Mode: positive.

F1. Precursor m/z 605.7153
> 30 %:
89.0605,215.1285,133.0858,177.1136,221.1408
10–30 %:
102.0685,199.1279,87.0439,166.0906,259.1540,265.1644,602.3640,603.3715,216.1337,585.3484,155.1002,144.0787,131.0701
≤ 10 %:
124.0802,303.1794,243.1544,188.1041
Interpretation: Small ions: 89.0605 C4H9O2+, 87.0439 C4H7O2+. Often a marker: 89.0605 (polyethylene glycol unit); isomers are possible. It comes off at 3.9 min.

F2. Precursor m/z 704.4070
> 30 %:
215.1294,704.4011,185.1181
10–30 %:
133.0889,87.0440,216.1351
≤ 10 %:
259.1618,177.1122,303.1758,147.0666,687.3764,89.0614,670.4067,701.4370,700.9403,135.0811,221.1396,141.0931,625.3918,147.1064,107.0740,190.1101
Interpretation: Small ions: 135.0811 C9H11O+, 87.0440 C4H7O2+. It comes off at 4.0 min.

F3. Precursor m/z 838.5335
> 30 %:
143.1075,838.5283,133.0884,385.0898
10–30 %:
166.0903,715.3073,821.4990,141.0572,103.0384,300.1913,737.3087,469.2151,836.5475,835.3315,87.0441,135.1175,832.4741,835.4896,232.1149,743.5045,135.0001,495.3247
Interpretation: Small ions: 135.1175 C10H15+, 103.0384 C4H7O3+, 87.0441 C4H7O2+. It comes off at 4.5 min.

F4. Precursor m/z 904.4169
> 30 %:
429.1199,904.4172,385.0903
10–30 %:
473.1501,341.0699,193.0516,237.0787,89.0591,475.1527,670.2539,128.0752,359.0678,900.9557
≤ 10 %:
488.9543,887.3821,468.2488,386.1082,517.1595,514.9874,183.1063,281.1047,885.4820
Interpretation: Tentative composition C42H66NO20+. It comes off at 4.5 min.

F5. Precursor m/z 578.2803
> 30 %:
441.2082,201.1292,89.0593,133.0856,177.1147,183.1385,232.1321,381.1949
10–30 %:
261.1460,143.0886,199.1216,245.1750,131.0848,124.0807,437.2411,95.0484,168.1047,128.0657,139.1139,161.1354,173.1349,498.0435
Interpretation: Tentative composition C26H44NO13+. It comes off at 4.5 min.

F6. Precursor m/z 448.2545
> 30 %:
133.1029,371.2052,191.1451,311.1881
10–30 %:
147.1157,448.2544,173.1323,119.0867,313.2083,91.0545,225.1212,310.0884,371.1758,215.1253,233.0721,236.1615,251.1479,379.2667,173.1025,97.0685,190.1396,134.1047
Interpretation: Tentative composition C21H38NO9+. A better scan would help confirm this. Much of the strong signal is not assigned to this ion. It comes off at 4.7 min.

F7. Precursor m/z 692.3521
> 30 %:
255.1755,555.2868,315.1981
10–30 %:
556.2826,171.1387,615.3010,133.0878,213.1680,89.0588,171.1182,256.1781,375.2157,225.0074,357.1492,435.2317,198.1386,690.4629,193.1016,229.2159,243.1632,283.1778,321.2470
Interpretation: Tentative composition C32H54NO15+. Another ion of the same compound would help confirm this. It comes off at 5.2 min.

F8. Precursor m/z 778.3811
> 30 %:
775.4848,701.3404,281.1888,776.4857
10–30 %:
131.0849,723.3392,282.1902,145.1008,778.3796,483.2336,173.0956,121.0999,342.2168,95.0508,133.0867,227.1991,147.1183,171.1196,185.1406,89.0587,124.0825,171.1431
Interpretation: Tentative composition C36H60NO17+. Another ion of the same compound would help confirm this. It comes off at 5.3 min.

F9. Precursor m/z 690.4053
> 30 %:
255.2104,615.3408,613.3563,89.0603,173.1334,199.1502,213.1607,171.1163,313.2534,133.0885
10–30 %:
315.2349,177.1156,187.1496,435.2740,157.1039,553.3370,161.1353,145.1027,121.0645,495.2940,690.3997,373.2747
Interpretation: Tentative composition C34H60NO13+. It comes off at 6.0 min.

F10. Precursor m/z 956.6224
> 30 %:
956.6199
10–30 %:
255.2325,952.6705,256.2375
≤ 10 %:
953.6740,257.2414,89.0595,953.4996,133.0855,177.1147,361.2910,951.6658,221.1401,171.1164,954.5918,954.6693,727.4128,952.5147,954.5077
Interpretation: Small ions: 171.1164 C13H15+, 89.0595 C4H9O2+. It comes off at 6.8 min.

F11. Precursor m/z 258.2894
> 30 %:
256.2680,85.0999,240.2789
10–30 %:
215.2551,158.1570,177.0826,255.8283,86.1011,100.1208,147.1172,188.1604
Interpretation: Losses from the precursor: H2O to 240.2789. It comes off at 7.0 min.

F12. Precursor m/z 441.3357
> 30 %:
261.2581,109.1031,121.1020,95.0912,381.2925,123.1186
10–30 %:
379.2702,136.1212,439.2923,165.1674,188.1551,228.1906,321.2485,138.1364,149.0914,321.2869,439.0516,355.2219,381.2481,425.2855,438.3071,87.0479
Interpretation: Assigned ions: 261.2581 C19H33+, 121.1020 C9H13+. Tentative composition C29H45O3+. It comes off at 7.3 min.

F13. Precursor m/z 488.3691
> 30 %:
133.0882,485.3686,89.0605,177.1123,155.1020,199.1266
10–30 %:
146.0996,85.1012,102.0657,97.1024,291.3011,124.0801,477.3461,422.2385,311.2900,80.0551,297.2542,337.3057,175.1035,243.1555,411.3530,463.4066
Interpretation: Small ions: 102.0657 C3H8N3O+, 89.0605 C4H9O2+, 85.1012 C6H13+. Often a marker: 89.0605 (polyethylene glycol unit); isomers are possible. It comes off at 8.3 min.

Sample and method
Species: Homo sapiens
Mass spectrometer: maXis
Study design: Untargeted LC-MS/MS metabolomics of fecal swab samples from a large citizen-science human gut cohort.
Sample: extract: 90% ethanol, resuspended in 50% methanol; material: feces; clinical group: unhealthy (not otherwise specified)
Study: AmericanGut3K dataset
